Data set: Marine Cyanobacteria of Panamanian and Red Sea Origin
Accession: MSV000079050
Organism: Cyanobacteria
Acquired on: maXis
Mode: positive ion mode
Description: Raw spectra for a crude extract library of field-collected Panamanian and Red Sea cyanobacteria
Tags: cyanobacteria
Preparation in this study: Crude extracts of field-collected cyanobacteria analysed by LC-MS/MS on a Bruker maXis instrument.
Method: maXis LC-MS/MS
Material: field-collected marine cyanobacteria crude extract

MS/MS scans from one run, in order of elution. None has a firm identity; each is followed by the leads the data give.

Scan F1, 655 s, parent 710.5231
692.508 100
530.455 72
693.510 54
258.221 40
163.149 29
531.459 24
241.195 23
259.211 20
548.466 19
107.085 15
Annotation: Ion C40H72NO9+, likely [M+H]+ of C40H71NO9; structure open. (p = 0.83).
Fragment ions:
  107.085 C8H11+
  163.149 C12H19+
  241.195 C18H25+
  258.221 C18H28N+
  530.455 C34H60NO3+
  548.466 C34H62NO4+
  692.508 C40H70NO8+

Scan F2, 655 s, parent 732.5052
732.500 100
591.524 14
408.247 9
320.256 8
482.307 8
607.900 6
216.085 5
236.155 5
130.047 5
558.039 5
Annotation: The ion is C40H71NNaO9+. Another ion of the same compound would help confirm this. (p = 0.96).
Fragment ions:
  130.047 C3H9NNaO3+
  732.500 C40H71NNaO9+ (precursor)

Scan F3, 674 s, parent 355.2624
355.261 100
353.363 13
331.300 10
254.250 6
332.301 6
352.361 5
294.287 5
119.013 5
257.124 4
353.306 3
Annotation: Tentative composition C22H36NaO2+. Another ion of the same compound would help confirm this.
